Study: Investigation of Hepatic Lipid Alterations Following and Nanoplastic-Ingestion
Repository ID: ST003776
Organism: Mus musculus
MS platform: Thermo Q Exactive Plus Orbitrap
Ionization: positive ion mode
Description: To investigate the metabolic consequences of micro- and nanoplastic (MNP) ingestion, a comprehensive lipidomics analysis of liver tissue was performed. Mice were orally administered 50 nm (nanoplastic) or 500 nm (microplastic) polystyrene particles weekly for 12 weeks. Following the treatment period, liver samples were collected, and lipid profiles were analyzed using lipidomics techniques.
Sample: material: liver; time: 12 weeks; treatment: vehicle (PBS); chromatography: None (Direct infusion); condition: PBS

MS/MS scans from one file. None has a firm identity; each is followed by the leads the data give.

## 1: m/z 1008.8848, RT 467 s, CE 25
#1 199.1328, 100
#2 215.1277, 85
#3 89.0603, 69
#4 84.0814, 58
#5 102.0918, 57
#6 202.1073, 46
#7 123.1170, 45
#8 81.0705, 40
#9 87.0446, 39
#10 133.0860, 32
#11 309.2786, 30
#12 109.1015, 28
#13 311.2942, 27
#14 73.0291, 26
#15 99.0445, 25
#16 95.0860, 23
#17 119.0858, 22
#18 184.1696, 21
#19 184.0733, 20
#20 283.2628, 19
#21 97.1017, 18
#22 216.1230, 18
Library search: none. No confident formula. Low-mass fragments fit 109.1015 C8H13+, 102.0918 C5H12NO+, 99.0445 C5H7O2+, 97.1017 C7H13+, 95.0860 C7H11+, 89.0603 C4H9O2+, 87.0446 C4H7O2+, 84.0814 C5H10N+, 81.0705 C6H9+, 73.0291 C3H5O2+. Possible markers: 89.0603 (polyethylene glycol unit), 84.0814 (lysine or pipecolate immonium).

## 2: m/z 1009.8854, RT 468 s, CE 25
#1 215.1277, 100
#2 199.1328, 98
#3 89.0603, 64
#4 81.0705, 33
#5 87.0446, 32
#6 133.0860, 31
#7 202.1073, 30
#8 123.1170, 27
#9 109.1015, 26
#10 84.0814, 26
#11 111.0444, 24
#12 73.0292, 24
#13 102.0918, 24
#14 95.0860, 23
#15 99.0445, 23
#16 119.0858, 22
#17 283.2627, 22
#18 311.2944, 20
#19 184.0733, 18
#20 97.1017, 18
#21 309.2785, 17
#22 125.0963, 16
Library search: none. No confident formula. Low-mass fragments fit 111.0444 C6H7O2+, 109.1015 C8H13+, 102.0918 C5H12NO+, 99.0445 C5H7O2+, 97.1017 C7H13+, 95.0860 C7H11+, 89.0603 C4H9O2+, 87.0446 C4H7O2+, 84.0814 C5H10N+, 81.0705 C6H9+, 73.0292 C3H5O2+. Possible markers: 89.0603 (polyethylene glycol unit), 84.0814 (lysine or pipecolate immonium).

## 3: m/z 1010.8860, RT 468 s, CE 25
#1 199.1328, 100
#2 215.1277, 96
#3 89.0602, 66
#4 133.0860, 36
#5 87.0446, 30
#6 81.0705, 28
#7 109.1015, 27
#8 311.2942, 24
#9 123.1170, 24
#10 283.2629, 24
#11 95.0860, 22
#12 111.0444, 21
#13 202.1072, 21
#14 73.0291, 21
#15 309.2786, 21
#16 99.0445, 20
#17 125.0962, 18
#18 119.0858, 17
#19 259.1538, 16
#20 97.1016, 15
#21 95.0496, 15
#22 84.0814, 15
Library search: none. No confident formula. Low-mass fragments fit 111.0444 C6H7O2+, 109.1015 C8H13+, 99.0445 C5H7O2+, 97.1016 C7H13+, 95.0860 C7H11+, 95.0496 C6H7O+, 89.0602 C4H9O2+, 87.0446 C4H7O2+, 84.0814 C5H10N+, 81.0705 C6H9+, 73.0291 C3H5O2+. Possible markers: 89.0602 (polyethylene glycol unit).

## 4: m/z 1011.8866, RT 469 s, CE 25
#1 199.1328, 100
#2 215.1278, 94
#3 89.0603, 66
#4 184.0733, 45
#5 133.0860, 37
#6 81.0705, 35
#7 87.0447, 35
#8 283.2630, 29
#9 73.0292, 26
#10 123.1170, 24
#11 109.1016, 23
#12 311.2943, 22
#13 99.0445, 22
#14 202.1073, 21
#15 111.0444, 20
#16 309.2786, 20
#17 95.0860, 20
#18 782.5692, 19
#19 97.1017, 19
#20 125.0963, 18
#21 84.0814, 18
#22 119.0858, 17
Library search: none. No confident formula. Low-mass fragments fit 111.0444 C6H7O2+, 109.1016 C8H13+, 99.0445 C5H7O2+, 97.1017 C7H13+, 95.0860 C7H11+, 89.0603 C4H9O2+, 87.0447 C4H7O2+, 84.0814 C5H10N+, 81.0705 C6H9+, 73.0292 C3H5O2+. Possible markers: 89.0603 (polyethylene glycol unit), 84.0814 (lysine or pipecolate immonium).

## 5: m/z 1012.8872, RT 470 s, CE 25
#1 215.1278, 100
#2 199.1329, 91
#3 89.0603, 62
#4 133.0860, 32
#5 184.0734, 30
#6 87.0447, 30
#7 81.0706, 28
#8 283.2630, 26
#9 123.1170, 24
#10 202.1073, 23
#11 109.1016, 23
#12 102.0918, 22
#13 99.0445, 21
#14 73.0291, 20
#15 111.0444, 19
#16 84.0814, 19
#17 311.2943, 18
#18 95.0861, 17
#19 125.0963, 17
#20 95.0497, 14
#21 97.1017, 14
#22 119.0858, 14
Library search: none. No confident formula. Low-mass fragments fit 111.0444 C6H7O2+, 109.1016 C8H13+, 102.0918 C5H12NO+, 99.0445 C5H7O2+, 97.1017 C7H13+, 95.0861 C7H11+, 95.0497 C6H7O+, 89.0603 C4H9O2+, 87.0447 C4H7O2+, 84.0814 C5H10N+, 81.0706 C6H9+, 73.0291 C3H5O2+. Possible markers: 89.0603 (polyethylene glycol unit), 84.0814 (lysine or pipecolate immonium).

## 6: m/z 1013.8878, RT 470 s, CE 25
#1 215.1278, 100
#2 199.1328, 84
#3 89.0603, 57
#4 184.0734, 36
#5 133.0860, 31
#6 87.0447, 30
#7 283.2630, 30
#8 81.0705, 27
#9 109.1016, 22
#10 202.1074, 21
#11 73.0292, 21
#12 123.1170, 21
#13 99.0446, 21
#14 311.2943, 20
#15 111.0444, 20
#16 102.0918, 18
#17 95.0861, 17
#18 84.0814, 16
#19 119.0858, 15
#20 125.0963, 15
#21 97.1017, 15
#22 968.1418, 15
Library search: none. No confident formula. Low-mass fragments fit 111.0444 C6H7O2+, 109.1016 C8H13+, 102.0918 C5H12NO+, 99.0446 C5H7O2+, 97.1017 C7H13+, 95.0861 C7H11+, 89.0603 C4H9O2+, 87.0447 C4H7O2+, 84.0814 C5H10N+, 81.0705 C6H9+, 73.0292 C3H5O2+. Possible markers: 89.0603 (polyethylene glycol unit), 84.0814 (lysine or pipecolate immonium).

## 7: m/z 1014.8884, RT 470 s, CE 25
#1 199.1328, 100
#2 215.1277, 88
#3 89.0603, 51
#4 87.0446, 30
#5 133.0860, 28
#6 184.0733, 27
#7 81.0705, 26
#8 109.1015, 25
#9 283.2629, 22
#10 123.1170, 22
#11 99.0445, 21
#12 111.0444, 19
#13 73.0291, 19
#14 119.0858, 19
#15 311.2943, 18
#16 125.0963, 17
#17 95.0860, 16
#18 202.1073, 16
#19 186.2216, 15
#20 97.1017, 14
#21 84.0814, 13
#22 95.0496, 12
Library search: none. No confident formula. Low-mass fragments fit 111.0444 C6H7O2+, 109.1015 C8H13+, 99.0445 C5H7O2+, 97.1017 C7H13+, 95.0860 C7H11+, 95.0496 C6H7O+, 89.0603 C4H9O2+, 87.0446 C4H7O2+, 84.0814 C5H10N+, 81.0705 C6H9+, 73.0291 C3H5O2+. Possible markers: 89.0603 (polyethylene glycol unit).

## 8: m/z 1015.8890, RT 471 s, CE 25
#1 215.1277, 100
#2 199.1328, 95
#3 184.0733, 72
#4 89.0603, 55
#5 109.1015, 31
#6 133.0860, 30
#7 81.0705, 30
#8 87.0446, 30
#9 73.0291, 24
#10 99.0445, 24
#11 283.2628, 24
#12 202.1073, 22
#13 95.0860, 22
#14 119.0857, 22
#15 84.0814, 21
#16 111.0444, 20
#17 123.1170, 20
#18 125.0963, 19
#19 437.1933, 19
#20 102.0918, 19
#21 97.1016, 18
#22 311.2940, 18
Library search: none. No confident formula. Low-mass fragments fit 111.0444 C6H7O2+, 109.1015 C8H13+, 102.0918 C5H12NO+, 99.0445 C5H7O2+, 97.1016 C7H13+, 95.0860 C7H11+, 89.0603 C4H9O2+, 87.0446 C4H7O2+, 84.0814 C5H10N+, 81.0705 C6H9+, 73.0291 C3H5O2+. Possible markers: 89.0603 (polyethylene glycol unit), 84.0814 (lysine or pipecolate immonium).

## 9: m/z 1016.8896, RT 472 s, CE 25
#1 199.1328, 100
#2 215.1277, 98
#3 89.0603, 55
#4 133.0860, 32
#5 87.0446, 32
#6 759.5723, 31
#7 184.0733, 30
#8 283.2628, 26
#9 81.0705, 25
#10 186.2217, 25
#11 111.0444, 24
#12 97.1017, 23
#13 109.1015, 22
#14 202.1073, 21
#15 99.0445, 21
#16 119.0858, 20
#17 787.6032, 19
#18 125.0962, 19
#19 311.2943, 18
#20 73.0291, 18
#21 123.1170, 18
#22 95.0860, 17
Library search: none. No confident formula. Low-mass fragments fit 111.0444 C6H7O2+, 109.1015 C8H13+, 99.0445 C5H7O2+, 97.1017 C7H13+, 95.0860 C7H11+, 89.0603 C4H9O2+, 87.0446 C4H7O2+, 81.0705 C6H9+, 73.0291 C3H5O2+. Possible markers: 89.0603 (polyethylene glycol unit).

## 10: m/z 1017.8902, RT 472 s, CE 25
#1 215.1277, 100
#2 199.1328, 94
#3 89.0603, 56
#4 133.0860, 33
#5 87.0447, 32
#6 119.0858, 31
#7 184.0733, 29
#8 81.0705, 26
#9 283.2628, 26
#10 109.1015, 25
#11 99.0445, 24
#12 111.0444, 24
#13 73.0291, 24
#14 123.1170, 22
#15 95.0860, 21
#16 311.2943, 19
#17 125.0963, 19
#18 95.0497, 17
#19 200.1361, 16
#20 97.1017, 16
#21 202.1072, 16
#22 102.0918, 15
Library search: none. No confident formula. Low-mass fragments fit 111.0444 C6H7O2+, 109.1015 C8H13+, 102.0918 C5H12NO+, 99.0445 C5H7O2+, 97.1017 C7H13+, 95.0860 C7H11+, 95.0497 C6H7O+, 89.0603 C4H9O2+, 87.0447 C4H7O2+, 81.0705 C6H9+, 73.0291 C3H5O2+. Possible markers: 89.0603 (polyethylene glycol unit).

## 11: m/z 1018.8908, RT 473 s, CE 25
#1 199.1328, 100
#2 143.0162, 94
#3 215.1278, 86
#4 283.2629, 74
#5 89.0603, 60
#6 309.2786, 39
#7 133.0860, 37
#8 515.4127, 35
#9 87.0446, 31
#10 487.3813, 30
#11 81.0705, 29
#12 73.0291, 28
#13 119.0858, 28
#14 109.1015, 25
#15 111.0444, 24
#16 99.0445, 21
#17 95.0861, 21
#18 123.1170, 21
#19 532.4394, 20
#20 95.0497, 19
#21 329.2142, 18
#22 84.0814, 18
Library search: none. No confident formula. Low-mass fragments fit 111.0444 C6H7O2+, 109.1015 C8H13+, 99.0445 C5H7O2+, 95.0861 C7H11+, 95.0497 C6H7O+, 89.0603 C4H9O2+, 87.0446 C4H7O2+, 84.0814 C5H10N+, 81.0705 C6H9+, 73.0291 C3H5O2+. Possible markers: 89.0603 (polyethylene glycol unit), 84.0814 (lysine or pipecolate immonium).

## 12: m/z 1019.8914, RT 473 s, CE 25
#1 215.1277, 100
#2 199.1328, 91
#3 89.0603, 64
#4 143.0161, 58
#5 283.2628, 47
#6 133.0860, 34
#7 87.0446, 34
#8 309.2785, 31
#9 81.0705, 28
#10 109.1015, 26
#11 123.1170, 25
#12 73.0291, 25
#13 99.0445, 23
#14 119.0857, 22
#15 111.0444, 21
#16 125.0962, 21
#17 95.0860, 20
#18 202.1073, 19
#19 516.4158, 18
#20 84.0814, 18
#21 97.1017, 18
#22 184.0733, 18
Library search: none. No confident formula. Low-mass fragments fit 111.0444 C6H7O2+, 109.1015 C8H13+, 99.0445 C5H7O2+, 97.1017 C7H13+, 95.0860 C7H11+, 89.0603 C4H9O2+, 87.0446 C4H7O2+, 84.0814 C5H10N+, 81.0705 C6H9+, 73.0291 C3H5O2+. Possible markers: 89.0603 (polyethylene glycol unit), 84.0814 (lysine or pipecolate immonium).

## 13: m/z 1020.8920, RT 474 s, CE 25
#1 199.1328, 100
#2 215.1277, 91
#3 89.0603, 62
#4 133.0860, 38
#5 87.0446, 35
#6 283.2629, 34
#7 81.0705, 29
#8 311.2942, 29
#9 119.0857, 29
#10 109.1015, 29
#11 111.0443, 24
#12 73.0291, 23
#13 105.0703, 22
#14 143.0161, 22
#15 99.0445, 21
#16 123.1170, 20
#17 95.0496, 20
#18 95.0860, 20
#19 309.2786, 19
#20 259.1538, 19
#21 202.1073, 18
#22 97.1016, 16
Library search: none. No confident formula. Low-mass fragments fit 109.1015 C8H13+, 105.0703 C8H9+, 99.0445 C5H7O2+, 97.1016 C7H13+, 95.0860 C7H11+, 95.0496 C6H7O+, 89.0603 C4H9O2+, 87.0446 C4H7O2+, 81.0705 C6H9+, 73.0291 C3H5O2+. Possible markers: 89.0603 (polyethylene glycol unit).

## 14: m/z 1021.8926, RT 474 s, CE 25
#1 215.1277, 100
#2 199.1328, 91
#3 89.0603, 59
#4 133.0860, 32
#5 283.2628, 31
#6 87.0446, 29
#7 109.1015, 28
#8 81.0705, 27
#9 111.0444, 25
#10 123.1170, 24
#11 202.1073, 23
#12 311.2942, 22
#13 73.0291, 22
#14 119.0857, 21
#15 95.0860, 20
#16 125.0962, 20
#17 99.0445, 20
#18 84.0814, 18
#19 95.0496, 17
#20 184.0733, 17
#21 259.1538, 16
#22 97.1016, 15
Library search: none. No confident formula. Low-mass fragments fit 111.0444 C6H7O2+, 109.1015 C8H13+, 99.0445 C5H7O2+, 97.1016 C7H13+, 95.0860 C7H11+, 95.0496 C6H7O+, 89.0603 C4H9O2+, 87.0446 C4H7O2+, 84.0814 C5H10N+, 81.0705 C6H9+, 73.0291 C3H5O2+. Possible markers: 89.0603 (polyethylene glycol unit), 84.0814 (lysine or pipecolate immonium).

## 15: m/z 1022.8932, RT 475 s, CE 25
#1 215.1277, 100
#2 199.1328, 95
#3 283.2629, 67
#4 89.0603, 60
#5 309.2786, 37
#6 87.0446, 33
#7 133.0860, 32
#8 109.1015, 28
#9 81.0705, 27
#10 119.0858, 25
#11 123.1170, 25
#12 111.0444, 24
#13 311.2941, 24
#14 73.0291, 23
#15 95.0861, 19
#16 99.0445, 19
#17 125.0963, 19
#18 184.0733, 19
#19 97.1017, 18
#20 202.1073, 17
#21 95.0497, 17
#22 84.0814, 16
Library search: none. No confident formula. Low-mass fragments fit 111.0444 C6H7O2+, 109.1015 C8H13+, 99.0445 C5H7O2+, 97.1017 C7H13+, 95.0861 C7H11+, 95.0497 C6H7O+, 89.0603 C4H9O2+, 87.0446 C4H7O2+, 84.0814 C5H10N+, 81.0705 C6H9+, 73.0291 C3H5O2+. Possible markers: 89.0603 (polyethylene glycol unit), 84.0814 (lysine or pipecolate immonium).
